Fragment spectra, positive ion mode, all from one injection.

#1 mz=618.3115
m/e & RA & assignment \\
618.3099 & 51 & C29H48NO13+ precursor \\
457.2624 & 258 &  \\
457.1461 & 51 &  \\
456.2589 & 999 & C23H38NO8+ \\
438.2484 & 185 & C23H36NO7+ \\
420.2401 & 100 & C23H34NO6+ \\
410.2533 & 71 & C22H36NO6+ \\
402.2276 & 95 &  \\
392.2433 & 75 & C22H34NO5+ \\
384.2167 & 100 &  \\
374.2324 & 47 & C22H32NO4+ \\
372.2178 & 74 &  \\
212.1001 & 102 &  \\
211.0965 & 975 & C11H15O4+ \\
210.0842 & 57 &  \\
209.0808 & 506 & C11H13O4+ \\
194.0891 & 74 &  \\
193.0858 & 543 & C11H13O3+ \\
190.0709 & 264 & C7H12NO5+ \\
181.0860 & 111 & C10H13O3+ \\
177.0545 & 103 & C10H9O3+ \\
167.0703 & 132 & C9H11O3+ \\
163.0753 & 59 & C10H11O2+ \\
163.0390 & 59 & C9H7O3+ \\
161.0597 & 52 & C10H9O2+ \\
149.0596 & 95 & C9H9O2+ \\
146.0813 & 44 & C6H12NO3+ \\
144.0655 & 49 & C6H10NO3+ \\
137.0597 & 52 &  \\
133.0649 & 57 & C9H9O+ \\
127.0390 & 57 & C6H7O3+ \\
118.0499 & 147 & C4H8NO3+ \\
105.0698 & 64 & C8H9+ \\
91.0542 & 58 & C7H7+ \\
85.0284 & 154 & C4H5O2+ \\
72.0446 & 48 & C3H6NO+ \\
Annotation: Ion formula probably C29H48NO13+. (p = 0.78). Retention time: 142 s.

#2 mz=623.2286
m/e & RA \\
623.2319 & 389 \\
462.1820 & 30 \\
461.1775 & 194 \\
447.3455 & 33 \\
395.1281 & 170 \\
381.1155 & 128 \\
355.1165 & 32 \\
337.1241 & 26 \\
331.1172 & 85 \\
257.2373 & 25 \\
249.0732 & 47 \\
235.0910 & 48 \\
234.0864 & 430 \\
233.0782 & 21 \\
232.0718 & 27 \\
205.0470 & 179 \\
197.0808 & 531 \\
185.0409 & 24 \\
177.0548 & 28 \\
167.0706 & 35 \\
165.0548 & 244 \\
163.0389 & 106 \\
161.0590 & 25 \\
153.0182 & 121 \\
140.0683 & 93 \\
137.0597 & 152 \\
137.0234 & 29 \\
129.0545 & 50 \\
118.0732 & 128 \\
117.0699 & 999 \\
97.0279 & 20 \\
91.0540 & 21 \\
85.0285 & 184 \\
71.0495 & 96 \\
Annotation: Tentative formulas, best first: C23H40N2NaO16+ (score 0.10, explains 100%). Losses from the precursor: C6H10O5 to 461.1775. Low-mass fragments fit 117.0699 C9H9+, 85.0285 C4H5O2+, 71.0495 C4H7O+. Retention time: 143 s.

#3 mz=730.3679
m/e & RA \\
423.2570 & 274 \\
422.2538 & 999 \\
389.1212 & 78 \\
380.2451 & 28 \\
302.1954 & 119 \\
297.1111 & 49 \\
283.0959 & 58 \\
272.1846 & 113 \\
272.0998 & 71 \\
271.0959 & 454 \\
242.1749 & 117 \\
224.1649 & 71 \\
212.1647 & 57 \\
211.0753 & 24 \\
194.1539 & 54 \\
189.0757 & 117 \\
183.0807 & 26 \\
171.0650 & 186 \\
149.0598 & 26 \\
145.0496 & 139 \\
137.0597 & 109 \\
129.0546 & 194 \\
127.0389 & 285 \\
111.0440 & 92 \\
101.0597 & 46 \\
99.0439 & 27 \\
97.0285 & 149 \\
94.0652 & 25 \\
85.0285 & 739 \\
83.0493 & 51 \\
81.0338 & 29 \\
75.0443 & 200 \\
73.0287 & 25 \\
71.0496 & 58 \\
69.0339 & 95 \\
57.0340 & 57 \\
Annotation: Low-mass fragments fit 85.0285 C4H5O2+, 83.0493 C5H7O+, 75.0443 C3H7O2+, 71.0496 C4H7O+, 69.0339 C4H5O+, 57.0340 C3H5O+. Retention time: 144 s.

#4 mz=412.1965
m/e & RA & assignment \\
412.1960 & 112 & C20H30NO8+ precursor \\
211.0754 & 16 &  \\
209.0442 & 210 & C10H9O5+ \\
203.0698 & 16 &  \\
197.1532 & 18 &  \\
179.1079 & 17 &  \\
170.0532 & 25 &  \\
169.0496 & 294 & C8H9O4+ \\
164.0788 & 97 &  \\
163.0754 & 935 & C10H11O2+ \\
163.0384 & 16 &  \\
161.0970 & 19 &  \\
153.0549 & 18 &  \\
151.0746 & 18 &  \\
145.1015 & 19 &  \\
145.0288 & 14 &  \\
140.0681 & 26 &  \\
139.0749 & 18 &  \\
137.0597 & 31 &  \\
132.0524 & 91 &  \\
131.0491 & 999 & C9H7O+ \\
127.0383 & 23 &  \\
123.0802 & 15 &  \\
123.0443 & 21 &  \\
116.1119 & 15 &  \\
109.1010 & 26 &  \\
109.0648 & 18 &  \\
109.0285 & 60 & C6H5O2+ \\
107.0491 & 34 &  \\
103.0541 & 17 &  \\
99.0437 & 20 &  \\
97.0287 & 16 &  \\
85.0286 & 35 &  \\
81.0698 & 14 &  \\
71.0493 & 16 &  \\
69.0339 & 19 &  \\
Annotation: Ion formula probably C20H30NO8+. (p = 0.58). Retention time: 145 s.

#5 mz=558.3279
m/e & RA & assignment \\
558.3273 & 896 & C28H48NO10+ precursor \\
540.3156 & 90 & C28H46NO9+ (H2O lost) \\
397.2778 & 269 &  \\
396.2744 & 999 & C22H38NO5+ \\
379.2677 & 100 &  \\
378.2634 & 443 & C22H36NO4+ \\
361.2566 & 41 &  \\
360.2539 & 180 & C22H34NO3+ \\
343.2460 & 25 &  \\
342.2415 & 98 &  \\
318.2429 & 161 & C20H32NO2+ \\
300.2314 & 99 & C20H30NO+ \\
197.0806 & 422 & C10H13O4+ \\
193.0854 & 23 &  \\
179.0700 & 53 & C10H11O3+ \\
167.0702 & 243 & C9H11O3+ \\
165.0549 & 264 & C9H9O3+ \\
163.0756 & 77 & C10H11O2+ \\
153.0548 & 71 & C8H9O3+ \\
149.0594 & 24 &  \\
147.0440 & 28 &  \\
140.0680 & 50 &  \\
137.0598 & 276 &  \\
135.0440 & 24 &  \\
133.0284 & 46 & C8H5O2+ \\
130.0862 & 362 & C6H12NO2+ \\
127.0390 & 68 & C6H7O3+ \\
109.0646 & 66 & C7H9O+ \\
107.0490 & 60 & C7H7O+ \\
97.0283 & 66 & C5H5O2+ \\
91.0543 & 59 & C7H7+ \\
87.0442 & 25 &  \\
85.0285 & 257 & C4H5O2+ \\
69.0338 & 84 & C4H5O+ \\
58.0655 & 80 & C3H8N+ \\
57.0340 & 26 &  \\
Annotation: Likely formula C28H47NO10 ([M+H]+, ion C28H48NO10+). (p = 0.76). Retention time: 145 s.

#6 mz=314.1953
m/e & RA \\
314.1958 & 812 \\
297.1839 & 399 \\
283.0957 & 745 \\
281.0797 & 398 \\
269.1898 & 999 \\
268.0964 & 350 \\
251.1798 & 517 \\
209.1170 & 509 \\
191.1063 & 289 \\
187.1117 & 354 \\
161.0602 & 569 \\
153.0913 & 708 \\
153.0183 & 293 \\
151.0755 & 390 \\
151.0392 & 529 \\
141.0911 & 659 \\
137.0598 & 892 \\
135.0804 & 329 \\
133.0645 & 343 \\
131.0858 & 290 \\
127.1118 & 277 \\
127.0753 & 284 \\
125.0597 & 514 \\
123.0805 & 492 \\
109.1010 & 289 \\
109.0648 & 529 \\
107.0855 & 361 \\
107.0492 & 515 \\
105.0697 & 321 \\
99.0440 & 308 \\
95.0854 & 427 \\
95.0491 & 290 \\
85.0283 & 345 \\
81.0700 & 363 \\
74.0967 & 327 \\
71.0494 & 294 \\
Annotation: Low-mass fragments fit 131.0858 C10H11+, 109.1010 C8H13+, 107.0855 C8H11+, 105.0697 C8H9+, 95.0854 C7H11+, 85.0283 C4H5O2+, 81.0700 C6H9+, 74.0967 C4H12N+, 71.0494 C4H7O+. Retention time: 146 s.

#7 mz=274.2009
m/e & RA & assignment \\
274.2009 & 999 & C14H28NO4+ precursor \\
256.1551 & 52 &  \\
238.1429 & 175 &  \\
211.1325 & 69 & C12H19O3+ (C2H9NO lost) \\
208.1331 & 71 & C12H18NO2+ (C2H10O2 lost) \\
194.0943 & 55 &  \\
167.1063 & 56 &  \\
161.0601 & 54 &  \\
153.0912 & 186 &  \\
153.0181 & 702 &  \\
151.0752 & 60 &  \\
147.0440 & 447 &  \\
145.1008 & 61 & C11H13+ \\
139.0758 & 58 & C8H11O2+ \\
135.0804 & 55 & C9H11O+ \\
133.1011 & 163 & C10H13+ \\
131.0491 & 207 & C9H7O+ \\
125.0959 & 56 & C8H13O+ \\
121.1011 & 52 & C9H13+ \\
119.0855 & 176 & C9H11+ \\
111.0440 & 138 & C6H7O2+ \\
109.1012 & 158 & C8H13+ \\
107.0855 & 124 & C8H11+ \\
107.0493 & 230 & C7H7O+ \\
102.0549 & 336 & C4H8NO2+ \\
99.0802 & 65 & C6H11O+ \\
99.0439 & 129 & C5H7O2+ \\
97.0650 & 58 & C6H9O+ \\
95.0854 & 126 & C7H11+ \\
95.0491 & 133 & C6H7O+ \\
93.0697 & 67 & C7H9+ \\
85.0648 & 55 & C5H9O+ \\
84.0444 & 175 & C4H6NO+ \\
81.0701 & 182 & C6H9+ \\
71.0493 & 64 & C4H7O+ \\
69.0339 & 68 & C4H5O+ \\
Annotation: Ion formula probably C14H28NO4+. A better scan would help confirm this. (p = 0.69). Retention time: 146 s.

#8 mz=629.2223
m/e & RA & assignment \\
629.2191 & 281 & C30H38NaO13+ precursor \\
431.1489 & 15 &  \\
419.1455 & 22 &  \\
341.1005 & 31 &  \\
315.1210 & 17 &  \\
309.1111 & 27 &  \\
297.1118 & 109 & C18H17O4+ \\
295.0943 & 17 &  \\
285.1121 & 30 &  \\
283.0968 & 24 &  \\
277.0864 & 54 & C18H13O3+ \\
271.0969 & 65 & C16H15O4+ \\
265.0844 & 54 &  \\
249.1122 & 98 & C14H17O4+ \\
219.0632 & 91 & C10H12NaO4+ \\
211.0771 & 15 &  \\
206.0499 & 67 &  \\
205.0472 & 999 & C9H10NaO4+ \\
191.0701 & 16 &  \\
181.0506 & 21 &  \\
179.0693 & 16 &  \\
169.0495 & 21 &  \\
167.0704 & 54 & C9H11O3+ \\
165.0552 & 15 &  \\
163.0753 & 48 & C10H11O2+ \\
163.0393 & 17 &  \\
161.0596 & 23 &  \\
151.0748 & 25 &  \\
149.0595 & 16 &  \\
147.0433 & 20 &  \\
138.0636 & 19 &  \\
137.0597 & 436 &  \\
131.0492 & 17 &  \\
123.0445 & 15 &  \\
107.0490 & 52 & C7H7O+ \\
91.9268 & 18 &  \\
Annotation: Likely formula C30H38O13 ([M+Na]+, ion C30H38NaO13+). (p = 0.85). Retention time: 147 s.

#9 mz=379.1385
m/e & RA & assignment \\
250.1152 & 151 &  \\
249.1118 & 999 & C14H17O4+ \\
234.1206 & 130 &  \\
233.1171 & 743 & C14H17O3+ \\
231.1011 & 51 & C14H15O3+ \\
219.1021 & 64 & C13H15O3+ \\
208.0684 & 123 &  \\
207.0654 & 115 & C11H11O4+ \\
205.0860 & 46 & C12H13O3+ \\
204.0780 & 39 &  \\
202.0944 & 37 &  \\
201.0909 & 346 & C13H13O2+ \\
192.0780 & 94 &  \\
189.0910 & 52 & C12H13O2+ \\
187.0750 & 100 & C12H11O2+ \\
182.0530 & 108 &  \\
181.0491 & 103 & C9H9O4+ \\
173.0959 & 183 & C12H13O+ \\
173.0599 & 70 & C11H9O2+ \\
169.0645 & 45 & C12H9O+ \\
167.0699 & 62 & C9H11O3+ \\
159.0806 & 95 & C11H11O+ \\
158.0729 & 51 &  \\
145.1008 & 41 & C11H13+ \\
145.0647 & 113 & C10H9O+ \\
131.0855 & 55 & C10H11+ \\
115.0389 & 80 & C5H7O3+ \\
107.0855 & 39 &  \\
97.0283 & 75 & C5H5O2+ \\
95.0856 & 39 &  \\
93.0700 & 55 & C7H9+ \\
85.0285 & 49 & C4H5O2+ \\
73.0286 & 518 & C3H5O2+ \\
69.0338 & 56 & C4H5O+ \\
61.0289 & 71 & C2H5O2+ \\
57.0340 & 188 & C3H5O+ \\
Annotation: Likely formula C19H22O8 ([M+H]+, ion C19H23O8+). (p = 0.72). Retention time: 149 s.

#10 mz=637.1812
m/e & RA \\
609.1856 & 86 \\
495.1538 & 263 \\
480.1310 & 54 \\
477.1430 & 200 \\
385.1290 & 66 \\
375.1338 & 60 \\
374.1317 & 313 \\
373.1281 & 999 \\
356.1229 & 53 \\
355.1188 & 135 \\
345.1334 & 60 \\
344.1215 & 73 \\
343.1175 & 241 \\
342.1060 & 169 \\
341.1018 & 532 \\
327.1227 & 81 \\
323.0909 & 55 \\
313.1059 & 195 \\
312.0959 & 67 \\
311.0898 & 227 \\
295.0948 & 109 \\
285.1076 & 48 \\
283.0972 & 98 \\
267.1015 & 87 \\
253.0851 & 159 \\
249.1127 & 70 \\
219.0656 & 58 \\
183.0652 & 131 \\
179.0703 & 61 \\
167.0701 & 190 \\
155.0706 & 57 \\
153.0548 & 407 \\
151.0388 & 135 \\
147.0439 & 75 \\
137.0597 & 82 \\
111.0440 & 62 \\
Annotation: Tentative formulas, best first: C35H29N2O10+ (score 0.18, explains 100%). Low-mass fragments fit 155.0706 C8H11O3+, 153.0548 C8H9O3+. Retention time: 150 s.

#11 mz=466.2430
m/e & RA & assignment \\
317.0847 & 27 &  \\
305.0572 & 13 &  \\
304.0531 & 58 &  \\
303.0826 & 21 &  \\
303.0494 & 244 &  \\
272.1506 & 12 &  \\
271.0963 & 25 &  \\
250.1154 & 155 &  \\
249.1119 & 999 & C14H17O4+ \\
219.1019 & 13 &  \\
212.1004 & 24 &  \\
211.0968 & 26 &  \\
189.0907 & 15 &  \\
187.0752 & 33 &  \\
181.0491 & 24 &  \\
177.0548 & 22 &  \\
167.0700 & 13 &  \\
163.0394 & 31 &  \\
159.0803 & 26 &  \\
153.1272 & 61 & C10H17O+ \\
153.0180 & 39 &  \\
151.0391 & 14 &  \\
149.0600 & 12 &  \\
147.0441 & 35 &  \\
140.0685 & 12 &  \\
137.0595 & 38 &  \\
135.1170 & 35 &  \\
133.0496 & 12 &  \\
127.0390 & 12 &  \\
115.0389 & 30 &  \\
107.0855 & 13 &  \\
107.0491 & 11 &  \\
97.0285 & 25 &  \\
85.0285 & 58 & C4H5O2+ \\
69.0339 & 11 &  \\
57.0339 & 22 &  \\
Annotation: Ion formula probably C24H36NO8+. (p = 0.59). Retention time: 151 s.

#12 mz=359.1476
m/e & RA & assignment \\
311.1263 & 40 &  \\
309.1096 & 50 &  \\
291.1020 & 38 &  \\
279.1005 & 56 & C18H15O3+ (C2H8O3 lost) \\
251.1068 & 79 & C17H15O2+ \\
219.0807 & 41 &  \\
205.0861 & 166 & C12H13O3+ \\
203.0527 & 144 &  \\
193.0861 & 108 & C11H13O3+ \\
187.0754 & 158 & C12H11O2+ \\
179.0701 & 83 & C10H11O3+ \\
176.0785 & 37 &  \\
175.0754 & 281 & C11H11O2+ \\
163.0756 & 86 & C10H11O2+ \\
162.0677 & 107 & C10H10O2+• \\
161.0598 & 275 & C10H9O2+ \\
159.0805 & 32 &  \\
153.0910 & 38 &  \\
151.0754 & 149 & C9H11O2+ \\
149.0598 & 150 & C9H9O2+ \\
147.0441 & 125 & C9H7O2+ \\
138.0629 & 80 &  \\
137.0597 & 999 &  \\
133.0648 & 82 & C9H9O+ \\
131.0493 & 257 & C9H7O+ \\
123.0803 & 37 &  \\
121.0648 & 63 & C8H9O+ \\
119.0492 & 185 & C8H7O+ \\
109.0648 & 62 & C7H9O+ \\
105.0699 & 54 & C8H9+ \\
105.0335 & 52 & C7H5O+ \\
103.0542 & 39 &  \\
95.0491 & 32 &  \\
93.0700 & 43 & C7H9+ \\
91.0541 & 66 & C7H7+ \\
74.0966 & 41 &  \\
Annotation: [M+H-H2O]+ of C20H24O7; best candidate, uncertain: COc1cc(C(O)C(CO)Oc2ccc(C=CCO)cc2OC)ccc1O. (p = 0.58). Retention time: 152 s.
Structure candidates for C20H24O7 [M+H-H2O]+, most likely first: 0.58 COc1cc(C(O)C(CO)Oc2ccc(C=CCO)cc2OC)ccc1O; 0.42 not listed

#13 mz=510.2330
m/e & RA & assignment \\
267.1562 & 22 &  \\
221.1173 & 12 &  \\
220.1049 & 146 &  \\
219.1016 & 999 & C13H15O3+ \\
203.1064 & 25 &  \\
201.0908 & 31 &  \\
191.1066 & 14 &  \\
190.0946 & 13 &  \\
189.0909 & 108 & C12H13O2+ \\
175.0752 & 15 &  \\
174.0672 & 12 &  \\
167.0702 & 11 &  \\
159.0807 & 20 &  \\
137.0596 & 12 &  \\
Annotation: Tentatively Schizandriside, COc1cc(C2c3cc(O)c(OC)cc3CC(CO)C2COC2OCC(O)C(O)C2O)ccc1O or a related isomer (C25H32O10, [M+NH4]+). Likely class: Lignan glycosides. (p = 0.52). Retention time: 152 s.
Structure candidates for C25H32O10 [M+NH4]+, most likely first: 0.28 Schizandriside, COc1cc(C2c3cc(O)c(OC)cc3CC(CO)C2COC2OCC(O)C(O)C2O)ccc1O; 0.16 Isolariciresinol 9'-O-arabinofuranoside, COc1cc(C2c3cc(O)c(OC)cc3CC(CO)C2COC2OC(CO)C(O)C2O)ccc1O; 0.56 not listed

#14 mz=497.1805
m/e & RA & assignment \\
452.1767 & 51 &  \\
451.1750 & 174 & C26H27O7+ (CH2O2 lost) \\
330.1050 & 68 &  \\
329.1013 & 259 & C18H17O6+ \\
325.1056 & 64 & C19H17O5+ \\
311.0909 & 107 & C18H15O5+ \\
299.0906 & 262 & C17H15O5+ \\
297.1115 & 127 & C18H17O4+ \\
285.1116 & 64 & C17H17O4+ \\
283.0958 & 98 & C17H15O4+ \\
277.0851 & 56 & C18H13O3+ \\
272.1010 & 70 &  \\
271.0957 & 329 & C16H15O4+ \\
211.0767 & 78 &  \\
209.0442 & 81 & C10H9O5+ \\
181.0500 & 156 & C9H9O4+ \\
178.0581 & 87 &  \\
177.0546 & 999 & C10H9O3+ \\
169.0496 & 61 & C8H9O4+ \\
167.0703 & 129 & C9H11O3+ \\
165.0549 & 80 & C9H9O3+ \\
163.0390 & 261 & C9H7O3+ \\
161.0598 & 133 & C10H9O2+ \\
155.0700 & 73 & C8H11O3+ \\
153.0551 & 76 & C8H9O3+ \\
151.0392 & 320 & C8H7O3+ \\
149.0597 & 335 & C9H9O2+ \\
147.0442 & 94 & C9H7O2+ \\
140.0682 & 75 &  \\
138.0626 & 55 &  \\
137.0596 & 840 &  \\
123.0443 & 89 & C7H7O2+ \\
121.0648 & 51 & C8H9O+ \\
117.0699 & 52 & C9H9+ \\
107.0492 & 93 & C7H7O+ \\
85.0285 & 56 & C4H5O2+ \\
Annotation: Likely formula C27H28O9 ([M+H]+, ion C27H29O9+). (p = 0.73). Retention time: 154 s.

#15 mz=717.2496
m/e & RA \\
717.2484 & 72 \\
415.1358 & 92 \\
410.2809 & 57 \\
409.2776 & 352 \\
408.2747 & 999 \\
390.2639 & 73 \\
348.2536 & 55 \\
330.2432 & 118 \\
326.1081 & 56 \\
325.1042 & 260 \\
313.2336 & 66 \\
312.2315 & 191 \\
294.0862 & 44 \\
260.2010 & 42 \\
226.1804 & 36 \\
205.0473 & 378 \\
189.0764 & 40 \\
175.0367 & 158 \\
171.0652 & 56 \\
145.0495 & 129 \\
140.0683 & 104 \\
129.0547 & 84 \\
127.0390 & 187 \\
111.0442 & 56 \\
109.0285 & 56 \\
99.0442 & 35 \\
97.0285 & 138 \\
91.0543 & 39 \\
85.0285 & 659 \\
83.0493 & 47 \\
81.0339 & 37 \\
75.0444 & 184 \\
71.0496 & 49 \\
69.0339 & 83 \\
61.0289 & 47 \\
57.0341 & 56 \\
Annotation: Low-mass fragments fit 85.0285 C4H5O2+, 75.0444 C3H7O2+, 69.0339 C4H5O+, 57.0341 C3H5O+. Retention time: 155 s.

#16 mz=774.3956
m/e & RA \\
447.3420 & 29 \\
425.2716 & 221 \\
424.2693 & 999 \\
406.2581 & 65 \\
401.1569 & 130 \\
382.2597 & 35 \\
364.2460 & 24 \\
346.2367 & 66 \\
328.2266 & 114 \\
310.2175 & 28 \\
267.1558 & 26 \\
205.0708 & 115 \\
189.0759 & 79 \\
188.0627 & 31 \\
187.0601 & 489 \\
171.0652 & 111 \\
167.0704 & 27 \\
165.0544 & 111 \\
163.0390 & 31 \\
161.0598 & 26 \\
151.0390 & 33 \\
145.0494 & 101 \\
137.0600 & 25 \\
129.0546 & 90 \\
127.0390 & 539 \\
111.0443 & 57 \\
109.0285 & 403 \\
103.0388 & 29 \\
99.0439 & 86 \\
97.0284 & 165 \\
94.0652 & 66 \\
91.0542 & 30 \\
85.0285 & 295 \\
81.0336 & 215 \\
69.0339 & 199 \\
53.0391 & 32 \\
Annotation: Low-mass fragments fit 111.0443 C6H7O2+, 94.0652 C6H8N+, 85.0285 C4H5O2+, 69.0339 C4H5O+. Retention time: 155 s.

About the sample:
Organism or sample type: Mus musculus
MS platform: Q Exactive
Preparation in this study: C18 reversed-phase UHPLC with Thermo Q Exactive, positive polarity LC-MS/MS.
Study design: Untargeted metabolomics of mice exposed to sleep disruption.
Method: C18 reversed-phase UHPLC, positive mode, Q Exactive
Strain: C57BL/6N
Treatment: sleep disruption (group not specified)
Study: ONR MouseStudy
Accession: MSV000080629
